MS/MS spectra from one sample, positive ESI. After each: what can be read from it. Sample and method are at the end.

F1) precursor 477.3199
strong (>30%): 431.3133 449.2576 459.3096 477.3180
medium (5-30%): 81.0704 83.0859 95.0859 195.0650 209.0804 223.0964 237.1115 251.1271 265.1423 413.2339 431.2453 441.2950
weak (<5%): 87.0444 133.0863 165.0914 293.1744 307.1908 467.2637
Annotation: Losses from the precursor: H2O to 459.3096. By mass alone: 133.0863 C6H13O3+, 95.0859 C7H11+, 87.0444 C4H7O2+, 83.0859 C6H11+, 81.0704 C6H9+. Eluted at 538 s.

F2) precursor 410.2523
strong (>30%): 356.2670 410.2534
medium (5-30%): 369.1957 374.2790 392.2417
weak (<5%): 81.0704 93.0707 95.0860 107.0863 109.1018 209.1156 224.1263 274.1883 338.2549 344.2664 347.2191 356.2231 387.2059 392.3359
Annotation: By mass alone: 107.0863 C8H11+, 95.0860 C7H11+, 93.0707 C7H9+, 81.0704 C6H9+. Eluted at 476 s.

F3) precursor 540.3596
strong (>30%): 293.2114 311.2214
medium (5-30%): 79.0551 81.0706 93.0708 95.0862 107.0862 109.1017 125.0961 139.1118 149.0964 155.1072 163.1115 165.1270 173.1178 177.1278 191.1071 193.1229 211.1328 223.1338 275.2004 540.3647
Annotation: By mass alone: 173.1178 C9H17O3+, 155.1072 C9H15O2+, 109.1017 C8H13+, 107.0862 C8H11+, 95.0862 C7H11+, 93.0708 C7H9+, 81.0706 C6H9+, 79.0551 C6H7+. Eluted at 492 s.

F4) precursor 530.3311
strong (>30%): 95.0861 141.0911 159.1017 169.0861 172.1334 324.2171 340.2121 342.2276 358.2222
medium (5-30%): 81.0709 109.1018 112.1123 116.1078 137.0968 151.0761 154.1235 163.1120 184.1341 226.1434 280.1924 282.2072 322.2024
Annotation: By mass alone: 154.1235 C9H16NO+, 137.0968 C9H13O+, 116.1078 C6H14NO+, 112.1123 C7H14N+, 109.1018 C8H13+, 95.0861 C7H11+, 81.0709 C6H9+. Ranked ion formulas (unconfirmed): C27H48NO9+ (96% of fragment height). Eluted at 478 s.

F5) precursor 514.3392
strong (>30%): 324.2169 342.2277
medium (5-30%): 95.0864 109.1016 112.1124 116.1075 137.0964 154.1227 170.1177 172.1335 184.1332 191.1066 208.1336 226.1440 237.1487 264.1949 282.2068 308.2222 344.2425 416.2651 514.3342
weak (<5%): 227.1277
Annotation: Ranked ion formulas (unconfirmed): C27H48NO8+ (96% of fragment height). If right, neutral C27H47NO8, [M+H]+. Under C27H48NO8+: assigned ions: 416.2651 C21H38NO7+, 342.2277 C18H32NO5+, 324.2169 C18H30NO4+, 308.2222 C18H30NO3+, 282.2068 C16H28NO3+, 237.1487 C14H21O3+, 227.1277 C12H19O4+, 226.1440 C12H20NO3+, 208.1336 C12H18NO2+, 191.1066 C12H15O2+, 184.1332 C10H18NO2+, 172.1335 C9H18NO2+, 170.1177 C9H16NO2+, 154.1227 C9H16NO+, 137.0964 C9H13O+, 116.1075 C6H14NO+, 112.1124 C7H14N+, 109.1016 C8H13+, 95.0864 C7H11+. Eluted at 510 s.

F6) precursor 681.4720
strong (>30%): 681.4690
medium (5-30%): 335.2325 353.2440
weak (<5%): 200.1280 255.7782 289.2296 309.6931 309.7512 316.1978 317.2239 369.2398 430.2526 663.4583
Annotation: Ranked ion formulas (unconfirmed): C37H65N2O9+ (73% of fragment height). Eluted at 475 s.

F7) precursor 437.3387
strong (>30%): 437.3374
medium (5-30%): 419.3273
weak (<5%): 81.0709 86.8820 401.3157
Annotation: Ion formula probably C25H45N2O4+. (p = 0.90). Eluted at 484 s.
Peak formulas, by exact mass: 437.3374: C25H45N2O4+ (precursor); 419.3273: C25H43N2O3+ loss of H2O; 81.0709: C6H9+
Structure candidates for C25H44N2O4 [M+H]+, most likely first: 0.23 CCNCC(O)(CCCCCC1CCC2C(C=CN3C(C)C(O)CCC23)C1)CC(=O)O; 0.10 CCNCC(O)(CCCCCC1CCC2C(CC=[N+]3C(C)C(O)CCC23)C1)CC(=O)[O-]; 0.03 2-(2-methyl-4-nitroanilino)octadecane-1,3-diol, CCCCCCCCCCCCCCCC(O)C(CO)Nc1ccc([N+](=O)[O-])cc1C; 0.64 something else

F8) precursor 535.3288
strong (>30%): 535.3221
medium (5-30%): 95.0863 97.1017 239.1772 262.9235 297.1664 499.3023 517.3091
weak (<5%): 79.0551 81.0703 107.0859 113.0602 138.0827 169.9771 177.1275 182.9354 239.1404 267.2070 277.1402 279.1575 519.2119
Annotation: By mass alone: 113.0602 C6H9O2+, 107.0859 C8H11+, 97.1017 C7H13+, 95.0863 C7H11+, 81.0703 C6H9+, 79.0551 C6H7+. Eluted at 537 s.

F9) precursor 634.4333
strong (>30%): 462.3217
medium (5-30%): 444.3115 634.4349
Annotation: Ranked ion formulas (unconfirmed): C36H60NO8+ (100% of fragment height). Eluted at 492 s.

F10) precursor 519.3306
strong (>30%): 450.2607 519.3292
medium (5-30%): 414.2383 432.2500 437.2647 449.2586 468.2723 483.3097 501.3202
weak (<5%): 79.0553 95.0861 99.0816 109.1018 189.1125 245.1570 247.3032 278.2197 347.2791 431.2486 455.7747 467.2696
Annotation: Losses from the precursor: H2O to 501.3202, 2 H2O to 483.3097. By mass alone: 109.1018 C8H13+. Eluted at 536 s.

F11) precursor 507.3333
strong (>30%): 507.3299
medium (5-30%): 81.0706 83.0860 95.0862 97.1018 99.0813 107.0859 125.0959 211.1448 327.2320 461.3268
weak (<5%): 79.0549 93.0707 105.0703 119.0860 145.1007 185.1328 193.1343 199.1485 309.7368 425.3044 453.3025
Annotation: Losses from the precursor: 3 H2O to 453.3025. By mass alone: 119.0860 C9H11+, 107.0859 C8H11+, 105.0703 C8H9+, 99.0813 C6H11O+, 97.1018 C7H13+, 95.0862 C7H11+, 93.0707 C7H9+, 83.0860 C6H11+, 81.0706 C6H9+, 79.0549 C6H7+. Eluted at 490 s.

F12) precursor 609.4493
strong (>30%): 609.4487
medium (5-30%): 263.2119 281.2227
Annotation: Ranked ion formulas (unconfirmed): C34H61N2O7+ (94% of fragment height). Eluted at 488 s.

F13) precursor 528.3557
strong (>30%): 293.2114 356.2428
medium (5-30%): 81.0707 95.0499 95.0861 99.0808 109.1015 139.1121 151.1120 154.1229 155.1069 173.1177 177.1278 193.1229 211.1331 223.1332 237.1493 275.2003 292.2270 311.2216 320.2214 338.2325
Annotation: By mass alone: 109.1015 C8H13+, 99.0808 C6H11O+, 95.0861 C7H11+, 95.0499 C6H7O+, 81.0707 C6H9+. Eluted at 523 s.

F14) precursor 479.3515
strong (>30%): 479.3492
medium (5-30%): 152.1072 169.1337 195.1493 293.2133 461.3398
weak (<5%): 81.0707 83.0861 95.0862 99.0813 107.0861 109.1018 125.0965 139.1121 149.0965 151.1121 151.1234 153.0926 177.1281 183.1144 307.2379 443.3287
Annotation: By mass alone: 151.1234 C9H15N2+, 149.0965 C10H13O+, 125.0965 C8H13O+, 109.1018 C8H13+, 107.0861 C8H11+, 99.0813 C6H11O+, 95.0862 C7H11+, 83.0861 C6H11+, 81.0707 C6H9+. Eluted at 482 s.

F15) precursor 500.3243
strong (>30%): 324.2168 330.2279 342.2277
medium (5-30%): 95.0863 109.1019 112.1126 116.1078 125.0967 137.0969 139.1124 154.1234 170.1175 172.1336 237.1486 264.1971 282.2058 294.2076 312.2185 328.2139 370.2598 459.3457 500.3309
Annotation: By mass alone: 154.1234 C9H16NO+, 139.1124 C9H15O+, 137.0969 C9H13O+, 125.0967 C8H13O+, 116.1078 C6H14NO+, 112.1126 C7H14N+, 109.1019 C8H13+, 95.0863 C7H11+. Ranked ion formulas (unconfirmed): C26H46NO8+ (95% of fragment height). Eluted at 489 s.

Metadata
Sample origin: Mus musculus
Mass spectrometer: Q Exactive
Method: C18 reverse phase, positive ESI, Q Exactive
Extract: methanol-water (4:1)
Treatment: iron-enriched diet (0.6% Fe)
Health: healthy
Material: feces
Time: day 75
Dataset: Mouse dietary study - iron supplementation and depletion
Keywords: Dietary study, iron, metals
